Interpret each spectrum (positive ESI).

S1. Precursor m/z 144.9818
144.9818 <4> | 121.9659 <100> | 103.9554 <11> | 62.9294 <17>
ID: Reads as inorganic or metal-containing ion. RT = 10.6 min

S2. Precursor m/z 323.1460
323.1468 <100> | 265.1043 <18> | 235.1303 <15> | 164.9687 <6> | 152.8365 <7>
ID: Best ion formula, uncertain: C15H24NaO6+. RT = 10.9 min.
Peaks: 323.1468: C15H24NaO6+ (precursor) | 265.1043: C12H18NaO5+ (C3H6O lost) | 235.1303: C12H20NaO3+ (C3H4O3 lost)

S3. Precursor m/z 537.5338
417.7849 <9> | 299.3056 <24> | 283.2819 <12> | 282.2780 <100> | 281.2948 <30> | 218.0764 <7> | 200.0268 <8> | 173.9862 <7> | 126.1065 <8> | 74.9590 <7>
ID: [M+H]+ of C34H68N2O2; a weak lead is N-[2-(hexadecanoylamino)ethyl]hexadecanamide, CCCCCCCCCCCCCCCC(=O)NCCNC(=O)CCCCCCCCCCCCCCC or something close to it. Likely class: Fatty Acyls. RT = 11.1 min.
Peaks: 299.3056: C18H39N2O+ | 282.2780: C18H36NO+ | 281.2948: C18H37N2+
Candidates for C34H68N2O2 [M+H]+, with the chance of each: N-[2-(hexadecanoylamino)ethyl]hexadecanamide, CCCCCCCCCCCCCCCC(=O)NCCNC(=O)CCCCCCCCCCCCCCC: 66% | other: 34%

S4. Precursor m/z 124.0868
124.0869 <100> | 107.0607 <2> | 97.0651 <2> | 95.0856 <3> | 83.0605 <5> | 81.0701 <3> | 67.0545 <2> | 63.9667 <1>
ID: The ion is C6H10N3+. RT = 11.6 min

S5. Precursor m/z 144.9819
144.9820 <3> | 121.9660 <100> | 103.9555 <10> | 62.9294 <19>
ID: Reads as inorganic or metal-containing ion. RT = 11.6 min

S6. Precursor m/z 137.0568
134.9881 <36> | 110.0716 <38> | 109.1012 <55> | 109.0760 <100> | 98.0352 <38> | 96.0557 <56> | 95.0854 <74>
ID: Best ion formula, uncertain: C6H10NaO2+. May be an in-source fragment. RT = 11.7 min

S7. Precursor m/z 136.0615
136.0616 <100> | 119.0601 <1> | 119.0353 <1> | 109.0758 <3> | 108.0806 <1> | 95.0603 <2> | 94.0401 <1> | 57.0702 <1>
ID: The ion is C5H6N5+. RT = 11.8 min

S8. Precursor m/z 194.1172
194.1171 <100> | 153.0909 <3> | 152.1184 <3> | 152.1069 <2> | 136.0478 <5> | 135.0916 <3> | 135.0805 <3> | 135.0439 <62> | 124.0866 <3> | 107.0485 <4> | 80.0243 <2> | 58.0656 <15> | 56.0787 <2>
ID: [M]+ of C11H16NO2; best candidate, uncertain: (4-carboxyphenyl)methyl-trimethylazanium, C[N+](C)(C)Cc1ccc(C(=O)O)cc1. RT = 11.8 min.
Peaks: 194.1171: C11H16NO2+ (precursor) | 153.0909: C9H13O2+ (C2H3N lost) | 135.0805: C9H11O+ (C2H5NO lost) | 135.0439: C8H7O2+ (C3H9N lost) | 107.0485: C7H7O+ (C4H9NO lost) | 58.0656: C3H8N+ (C8H8O2 lost)
Candidates for C11H16NO2 [M]+, with the chance of each: (4-carboxyphenyl)methyl-trimethylazanium, C[N+](C)(C)Cc1ccc(C(=O)O)cc1: 56% | (3-carboxyphenyl)methyl-trimethylazanium, C[N+](C)(C)Cc1cccc(C(=O)O)c1: 6% | other: 38%

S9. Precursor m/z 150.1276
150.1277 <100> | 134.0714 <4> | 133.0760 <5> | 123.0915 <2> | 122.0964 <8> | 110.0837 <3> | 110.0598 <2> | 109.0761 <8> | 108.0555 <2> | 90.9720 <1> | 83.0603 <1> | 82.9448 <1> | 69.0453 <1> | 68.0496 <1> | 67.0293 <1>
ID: The ion is C10H16N+. RT = 11.8 min

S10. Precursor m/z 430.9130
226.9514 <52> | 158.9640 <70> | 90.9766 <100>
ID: Probably not a sample metabolite as such: salt cluster ion, C6H6O12Na7+. RT = 11.8 min

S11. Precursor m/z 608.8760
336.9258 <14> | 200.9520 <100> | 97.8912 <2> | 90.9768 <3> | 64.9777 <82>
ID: Reads as inorganic or metal-containing ion. RT = 11.8 min

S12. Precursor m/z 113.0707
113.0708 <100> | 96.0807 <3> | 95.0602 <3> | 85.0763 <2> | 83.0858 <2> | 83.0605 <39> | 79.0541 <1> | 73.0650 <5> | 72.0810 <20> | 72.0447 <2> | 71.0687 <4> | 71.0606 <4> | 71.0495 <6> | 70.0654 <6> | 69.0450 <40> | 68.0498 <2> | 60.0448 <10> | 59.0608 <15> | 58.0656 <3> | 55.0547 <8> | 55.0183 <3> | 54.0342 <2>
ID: C5H9N2O+; most likely C5H8N2O as [M+H]+. No structure assigned. RT = 11.8 min.
Peaks: 113.0708: C5H9N2O+ (precursor) | 95.0602: C5H7N2+ (H2O lost) | 85.0763: C4H9N2+ (CO lost) | 83.0605: C4H7N2+ (CH2O lost) | 73.0650: C4H9O+ (CN2 lost) | 72.0447: C3H6NO+ (C2H3N lost) | 71.0606: C3H7N2+ (C2H2O lost) | 70.0654: C4H8N+ (HNCO lost) | 69.0450: C3H5N2+ (C2H4O lost) | 68.0498: C4H6N+ (CH3NO lost) | 60.0448: C2H6NO+ (C3H3N lost) | 59.0608: C2H7N2+ (C3H2O lost) | 58.0656: C3H8N+ (C2HNO lost) | 55.0547: C4H7+ (CH2N2O lost) | 55.0183: C3H3O+ (C2H6N2 lost) | 54.0342: C3H4N+ (C2H5NO lost)
Candidates for C5H8N2O [M+H]+, with the chance of each: OCCn1ccnc1: 17% | other: 83%

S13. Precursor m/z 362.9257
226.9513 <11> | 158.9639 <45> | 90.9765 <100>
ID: Probably not a sample metabolite as such: salt cluster ion, C5H5O10Na6+. RT = 11.8 min

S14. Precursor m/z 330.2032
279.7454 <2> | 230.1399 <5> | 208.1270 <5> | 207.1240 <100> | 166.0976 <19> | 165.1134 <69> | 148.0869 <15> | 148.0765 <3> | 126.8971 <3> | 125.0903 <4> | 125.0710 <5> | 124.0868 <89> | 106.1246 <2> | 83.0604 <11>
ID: Best ion formula, uncertain: C16H24N7O+. This ion alone may not settle the call. RT = 11.8 min.
Peaks: 230.1399: C12H16N5+ (C4H8N2O lost) | 207.1240: C10H15N4O+ (C6H9N3 lost) | 166.0976: C8H12N3O+ (C8H12N4 lost) | 165.1134: C8H13N4+ (C8H11N3O lost) | 148.0869: C8H10N3+ (C8H14N4O lost) | 125.0710: C6H9N2O+ | 124.0868: C6H10N3+ | 83.0604: C4H7N2+

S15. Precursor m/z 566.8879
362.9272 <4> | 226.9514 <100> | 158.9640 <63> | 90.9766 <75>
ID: Reads as inorganic or metal-containing ion. RT = 11.8 min

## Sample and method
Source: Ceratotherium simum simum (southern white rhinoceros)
Mass spectrometer: Q Exactive
Run details: sex: female; setting: zoo; material: feces; latitude and longitude as deposited: 32.88 N, 117.23 W; extract: methanol-water (1:1); health: healthy; method: C18 reverse phase, positive ESI, Q Exactive
Dataset: SD Zoo - Rhino fecal samples 2019
